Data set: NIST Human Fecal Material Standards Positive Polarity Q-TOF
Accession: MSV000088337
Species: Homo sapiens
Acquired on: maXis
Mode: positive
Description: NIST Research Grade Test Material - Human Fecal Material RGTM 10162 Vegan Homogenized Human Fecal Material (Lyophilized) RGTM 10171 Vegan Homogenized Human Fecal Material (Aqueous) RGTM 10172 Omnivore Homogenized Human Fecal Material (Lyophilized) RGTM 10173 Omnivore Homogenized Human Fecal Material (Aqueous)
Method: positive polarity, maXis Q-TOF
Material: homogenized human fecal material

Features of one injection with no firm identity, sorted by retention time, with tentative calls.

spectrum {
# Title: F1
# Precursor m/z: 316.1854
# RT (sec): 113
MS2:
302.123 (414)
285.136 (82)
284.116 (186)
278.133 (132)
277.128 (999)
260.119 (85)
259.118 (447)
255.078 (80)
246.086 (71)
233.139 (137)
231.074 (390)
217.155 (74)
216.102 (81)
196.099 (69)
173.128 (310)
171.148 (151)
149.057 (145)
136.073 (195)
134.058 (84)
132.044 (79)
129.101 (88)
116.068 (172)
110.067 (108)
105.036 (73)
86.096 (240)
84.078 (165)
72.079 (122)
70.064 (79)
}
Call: Tentative composition C14H26N3O5+. This scan alone may not settle the call.

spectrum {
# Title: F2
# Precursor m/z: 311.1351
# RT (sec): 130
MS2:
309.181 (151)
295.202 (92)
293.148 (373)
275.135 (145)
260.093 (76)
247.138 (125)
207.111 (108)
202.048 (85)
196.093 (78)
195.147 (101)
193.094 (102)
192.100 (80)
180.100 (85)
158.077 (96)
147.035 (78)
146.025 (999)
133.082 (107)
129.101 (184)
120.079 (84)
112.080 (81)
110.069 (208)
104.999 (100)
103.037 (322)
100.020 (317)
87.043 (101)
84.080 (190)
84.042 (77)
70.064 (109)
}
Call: Low-mass fragments fit 103.037 C4H7O3+, 87.043 C4H7O2+, 84.080 C5H10N+, 70.064 C4H8N+. Possible markers: 84.080 (lysine or pipecolate immonium).

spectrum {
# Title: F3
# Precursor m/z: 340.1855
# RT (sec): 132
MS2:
338.168 (304)
297.192 (329)
295.197 (228)
295.164 (345)
277.154 (427)
241.116 (237) <C11H17N2O4+ (loss of C3H10NNaO)>
224.123 (276)
223.105 (800)
201.122 (314)
196.103 (277) <C7H15N3NaO2+>
184.096 (304) <C9H14NO3+>
180.101 (346) <C10H14NO2+>
180.075 (349)
177.101 (228) <C10H13N2O+>
175.120 (273)
167.081 (222)
164.070 (712) <C9H10NO2+>
157.057 (295) <C4H10N2NaO3+>
156.101 (227) <C8H14NO2+>
149.068 (268)
136.074 (999) <C8H10NO+>
129.101 (701) <C6H13N2O+>
120.077 (439)
111.053 (331)
110.058 (433)
102.051 (276)
86.095 (485) <C5H12N+>
84.080 (629) <C5H10N+>
}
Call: Likely formula C14H27N3O5 ([M+Na]+, ion C14H27N3NaO5+). This ion alone may not settle the call. Confidence 0.81.

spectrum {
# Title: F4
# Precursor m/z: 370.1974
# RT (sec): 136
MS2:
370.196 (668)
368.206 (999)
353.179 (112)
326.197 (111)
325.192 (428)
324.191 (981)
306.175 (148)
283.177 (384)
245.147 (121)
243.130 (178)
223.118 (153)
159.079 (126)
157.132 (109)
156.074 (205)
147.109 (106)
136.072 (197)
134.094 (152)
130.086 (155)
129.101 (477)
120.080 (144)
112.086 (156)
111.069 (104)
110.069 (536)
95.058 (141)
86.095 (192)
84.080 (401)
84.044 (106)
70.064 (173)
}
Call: Mass differences fit CH2O2 to 324.191. Low-mass fragments fit 120.080 C8H10N+, 86.095 C5H12N+, 84.080 C5H10N+, 70.064 C4H8N+. Possible markers: 86.095 (leucine or isoleucine immonium), 84.080 (lysine or pipecolate immonium), 70.064 (proline immonium).

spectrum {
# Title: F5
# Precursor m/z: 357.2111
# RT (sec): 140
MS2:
357.212 (328) <precursor>
355.197 (999)
337.180 (195)
295.097 (182)
239.086 (251) <C12H15O5+>
238.110 (187)
215.138 (849) <C10H19N2O3+>
201.123 (184)
197.127 (665) <C10H17N2O2+>
196.096 (249) <C10H14NO3+>
183.112 (300) <C9H15N2O2+>
170.116 (182) <C9H16NO2+>
156.101 (176) <C8H14NO2+>
156.078 (352) <C11H10N+>
143.115 (187) <C7H15N2O+>
141.064 (194) <C6H9N2O2+>
138.091 (209) <C8H12NO+>
130.086 (228) <C6H12NO2+>
129.100 (338) <C6H13N2O+>
129.064 (230) <C5H9N2O2+>
120.078 (250) <C8H10N+>
116.069 (353) <C5H10NO2+>
110.069 (380) <C5H8N3+>
102.053 (327) <C4H8NO2+>
86.095 (979) <C5H12N+>
84.079 (434) <C5H10N+>
84.043 (417) <C4H6NO+>
70.064 (235) <C4H8N+>
}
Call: Tentative composition C16H29N4O5+. This spectrum alone may not be enough to confirm it. Confidence 0.69.

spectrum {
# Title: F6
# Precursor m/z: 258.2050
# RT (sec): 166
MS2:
258.206 (264) <precursor>
241.196 (185)
240.194 (999) <C14H26NO2+ (loss of H2O)>
223.189 (79)
222.182 (416) <C14H24NO+ (loss of 2 H2O)>
216.073 (102)
212.128 (153)
198.111 (71)
194.116 (86)
170.095 (115)
167.083 (229)
164.108 (76)
160.073 (114)
159.088 (66)
156.078 (122)
152.104 (109)
144.075 (66)
130.063 (93)
121.098 (72) <C9H13+>
120.078 (189)
114.091 (87) <C6H12NO+>
110.066 (125)
95.085 (68) <C7H11+>
86.095 (132) <C5H12N+>
84.079 (148) <C5H10N+>
81.068 (100) <C6H9+>
79.054 (69) <C6H7+>
70.064 (128) <C4H8N+>
}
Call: Likely formula C14H27NO3 ([M+H]+, ion C14H28NO3+). Confidence 0.72.

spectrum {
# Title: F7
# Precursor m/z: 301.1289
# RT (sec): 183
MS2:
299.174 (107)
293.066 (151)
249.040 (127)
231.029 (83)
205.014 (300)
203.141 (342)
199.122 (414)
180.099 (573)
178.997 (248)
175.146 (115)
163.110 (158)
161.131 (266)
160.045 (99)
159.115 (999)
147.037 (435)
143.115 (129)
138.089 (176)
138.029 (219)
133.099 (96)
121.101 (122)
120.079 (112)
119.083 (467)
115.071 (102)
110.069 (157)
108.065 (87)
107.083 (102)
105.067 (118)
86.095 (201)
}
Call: Low-mass fragments fit 121.101 C9H13+, 86.095 C5H12N+. Possible markers: 86.095 (leucine or isoleucine immonium). Formula candidates: C15H17N4O3+ 0.21.

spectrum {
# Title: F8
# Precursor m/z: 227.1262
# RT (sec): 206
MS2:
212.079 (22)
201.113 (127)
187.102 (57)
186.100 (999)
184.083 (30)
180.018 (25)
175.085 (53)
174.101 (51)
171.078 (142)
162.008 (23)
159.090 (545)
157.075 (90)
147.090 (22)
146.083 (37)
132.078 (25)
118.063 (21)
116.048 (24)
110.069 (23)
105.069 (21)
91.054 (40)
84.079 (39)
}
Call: Formula candidates: C13H15N4+ 0.12.
